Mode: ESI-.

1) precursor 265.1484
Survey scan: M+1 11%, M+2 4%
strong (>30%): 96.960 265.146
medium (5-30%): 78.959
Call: Likely Dodecyl sulfate, CCCCCCCCCCCCOS(=O)(=O)O or a close isomer (C12H26O4S, [M-H]-). Likely class: Organic sulfuric acids and derivatives. Observed at 634 s. CE 35.
Peak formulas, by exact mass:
  m/z 265.146 C12H25O4S- (precursor)
  m/z 96.960 HO4S-
Ranked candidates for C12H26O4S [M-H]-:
  Dodecyl sulfate, CCCCCCCCCCCCOS(=O)(=O)O, p=81%
  not listed, p=19%

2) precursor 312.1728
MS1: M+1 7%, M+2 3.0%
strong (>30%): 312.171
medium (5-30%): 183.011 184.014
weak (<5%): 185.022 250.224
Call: Ion C17H27O3S-, likely [M-H]- of C17H28O3S; structure open. Likely class: Benzene and substituted derivatives. The selected precursor is its M+1 isotope peak. Observed at 631 s. CE 35.

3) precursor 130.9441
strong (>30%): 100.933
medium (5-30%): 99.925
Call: Reads as inorganic or metal-containing ion. Observed at 627 s. CE 35.

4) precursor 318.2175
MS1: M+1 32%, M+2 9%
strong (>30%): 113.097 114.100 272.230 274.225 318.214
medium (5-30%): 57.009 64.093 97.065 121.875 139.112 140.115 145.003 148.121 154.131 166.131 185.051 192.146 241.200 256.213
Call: Precursor loses CO2 to 274.225. Observed at 631 s. CE 35.

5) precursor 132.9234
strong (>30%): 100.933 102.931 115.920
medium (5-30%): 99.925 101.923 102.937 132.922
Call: Reads as inorganic or metal-containing ion. Observed at 628 s. CE 35.

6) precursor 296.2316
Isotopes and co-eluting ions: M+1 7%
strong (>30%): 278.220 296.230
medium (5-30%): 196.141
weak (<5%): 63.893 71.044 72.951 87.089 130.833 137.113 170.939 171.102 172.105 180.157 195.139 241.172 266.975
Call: The ion is C18H31O3-. The selected precursor is its M+1 isotope peak. Observed at 629 s. CE 35.

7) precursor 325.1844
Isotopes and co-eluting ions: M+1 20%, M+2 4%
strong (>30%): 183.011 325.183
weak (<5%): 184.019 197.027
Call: [M-H]- of C18H30O3S; a weak lead is 4-dodecan-6-ylbenzenesulfonic acid, CCCCCCC(CCCCC)c1ccc(S(=O)(=O)O)cc1 or something close to it. Likely class: Benzene and substituted derivatives. Observed at 631 s. CE 35.
Peak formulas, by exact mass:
  m/z 325.183 C18H29O3S- (precursor)
  m/z 197.027 C9H9O3S-
  m/z 183.011 C8H7O3S-
Ranked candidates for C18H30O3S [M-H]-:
  4-dodecan-3-ylbenzenesulfonic acid, CCCCCCCCCC(CC)c1ccc(S(=O)(=O)O)cc1, p=30%
  4-dodecan-2-ylbenzenesulfonic acid, CCCCCCCCCCC(C)c1ccc(S(=O)(=O)O)cc1, p=9%
  4-dodecan-6-ylbenzenesulfonic acid, CCCCCCC(CCCCC)c1ccc(S(=O)(=O)O)cc1, p=3%
  4-(4,6,8-trimethylnonan-3-yl)benzenesulfonic acid, CCC(c1ccc(S(=O)(=O)O)cc1)C(C)CC(C)CC(C)C, p=3%
  not listed, p=55%

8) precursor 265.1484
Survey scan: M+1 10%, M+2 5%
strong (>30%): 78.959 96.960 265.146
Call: Likely Dodecyl sulfate, CCCCCCCCCCCCOS(=O)(=O)O or a close isomer (C12H26O4S, [M-H]-). Likely class: Organic sulfuric acids and derivatives. Observed at 628 s. CE 35.
Peak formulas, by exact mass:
  m/z 265.146 C12H25O4S- (precursor)
  m/z 96.960 HO4S-
Ranked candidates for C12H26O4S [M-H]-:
  Dodecyl sulfate, CCCCCCCCCCCCOS(=O)(=O)O, p=81%
  not listed, p=19%

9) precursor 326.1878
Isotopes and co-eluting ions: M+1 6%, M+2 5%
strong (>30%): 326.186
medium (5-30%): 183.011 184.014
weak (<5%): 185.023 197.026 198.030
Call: [M-H]- of C18H30O3S; a weak lead is 4-dodecan-6-ylbenzenesulfonic acid, CCCCCCC(CCCCC)c1ccc(S(=O)(=O)O)cc1 or something close to it. Likely class: Benzene and substituted derivatives. The selected precursor is its M+1 isotope peak. Observed at 631 s. CE 35.

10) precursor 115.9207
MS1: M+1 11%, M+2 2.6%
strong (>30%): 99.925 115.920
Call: Reads as inorganic or metal-containing ion. A better scan would help confirm this. Observed at 630 s. CE 35.

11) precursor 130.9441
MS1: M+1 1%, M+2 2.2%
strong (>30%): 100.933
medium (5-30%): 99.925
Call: Reads as inorganic or metal-containing ion. Observed at 633 s. CE 35.

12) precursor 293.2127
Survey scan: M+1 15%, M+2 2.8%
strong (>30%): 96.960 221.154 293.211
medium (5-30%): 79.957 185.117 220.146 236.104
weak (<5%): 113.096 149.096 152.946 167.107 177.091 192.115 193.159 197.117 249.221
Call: Ion C18H29O3-, likely [M-H]- of C18H30O3; structure open. Observed at 629 s. CE 35.

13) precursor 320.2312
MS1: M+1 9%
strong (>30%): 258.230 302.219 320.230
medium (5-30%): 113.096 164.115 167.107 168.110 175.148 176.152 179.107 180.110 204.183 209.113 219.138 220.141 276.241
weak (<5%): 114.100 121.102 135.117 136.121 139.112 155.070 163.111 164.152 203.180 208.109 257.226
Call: The ion is C20H31O3-. The selected precursor is its M+1 isotope peak. Observed at 632 s. CE 35.

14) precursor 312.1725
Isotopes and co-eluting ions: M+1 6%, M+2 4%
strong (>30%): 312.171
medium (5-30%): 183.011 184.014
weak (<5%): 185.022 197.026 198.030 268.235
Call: Ion C17H27O3S-, likely [M-H]- of C17H28O3S; structure open. Likely class: Benzene and substituted derivatives. The selected precursor is its M+1 isotope peak. Observed at 626 s. CE 35.

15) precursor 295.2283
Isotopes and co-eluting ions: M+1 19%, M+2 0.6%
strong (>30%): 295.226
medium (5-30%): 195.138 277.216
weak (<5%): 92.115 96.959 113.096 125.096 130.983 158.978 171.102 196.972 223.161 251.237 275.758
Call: Tentatively the lipid FA 18:2;O (C18H32O3, [M-H]-). Observed at 634 s. CE 35.
Peak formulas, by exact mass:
  m/z 295.226 C18H31O3- (precursor)
  m/z 277.216 C18H29O2- (H2O lost)
  m/z 251.237 C17H31O- (CO2 lost)
  m/z 195.138 C12H19O2-
  m/z 171.102 C9H15O3-
  m/z 125.096 C8H13O-
  m/z 113.096 C7H13O-

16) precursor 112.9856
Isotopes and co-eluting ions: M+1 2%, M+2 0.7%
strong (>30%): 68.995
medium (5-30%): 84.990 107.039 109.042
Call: [M-H]- of C2HF3O2, probably Trifluoroacetic acid, O=C(O)C(F)(F)F. Observed at 631 s. CE 35.
Peak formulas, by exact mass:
  m/z 84.990 CF3O- (CO lost)
  m/z 68.995 CF3- (CO2 lost)
Ranked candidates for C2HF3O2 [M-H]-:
  Trifluoroacetic acid, O=C(O)C(F)(F)F, p=81%
  not listed, p=19%

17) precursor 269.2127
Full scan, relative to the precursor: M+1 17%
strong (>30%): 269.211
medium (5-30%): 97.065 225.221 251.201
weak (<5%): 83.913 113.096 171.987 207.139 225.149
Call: [M-H]- of C16H30O3; best candidate, uncertain: 7-Keto palmitic acid, CCCCCCCCCC(=O)CCCCCC(=O)O. Likely class: Fatty Acyls. Observed at 628 s. CE 35.
Peak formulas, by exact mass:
  m/z 269.211 C16H29O3- (precursor)
  m/z 251.201 C16H27O2- (H2O lost)
  m/z 225.221 C15H29O- (CO2 lost)
  m/z 225.149 C13H21O3- (C3H8 lost)
  m/z 207.139 C13H19O2- (C3H10O lost)
  m/z 113.096 C7H13O-
  m/z 97.065 C6H9O-
Ranked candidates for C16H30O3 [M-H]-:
  7-Keto palmitic acid, CCCCCCCCCC(=O)CCCCCC(=O)O, p=50%
  11-Oxohexadecanoic acid, CCCCCC(=O)CCCCCCCCCC(=O)O, p=4%
  not listed, p=46%

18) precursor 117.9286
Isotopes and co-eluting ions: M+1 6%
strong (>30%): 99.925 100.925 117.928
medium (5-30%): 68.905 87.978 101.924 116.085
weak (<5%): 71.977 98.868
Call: Reads as inorganic or metal-containing ion. A better scan would help confirm this. Observed at 626 s. CE 35.

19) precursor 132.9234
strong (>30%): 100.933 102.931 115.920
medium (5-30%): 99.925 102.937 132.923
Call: Reads as inorganic or metal-containing ion. Observed at 633 s. CE 35.

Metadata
Organism: Homo sapiens
MS platform: Thermo Fusion Tribrid Orbitrap
Material: colon biopsy
Treatment: after FMT-AID
Clinical group: ulcerative colitis
Run details: chromatography: Reversed phase; ACQUITY UPLC CSH C18 (100 x 1 mm, 1.7 um); sample source: Biopsy; factor: Post-FMT
Title: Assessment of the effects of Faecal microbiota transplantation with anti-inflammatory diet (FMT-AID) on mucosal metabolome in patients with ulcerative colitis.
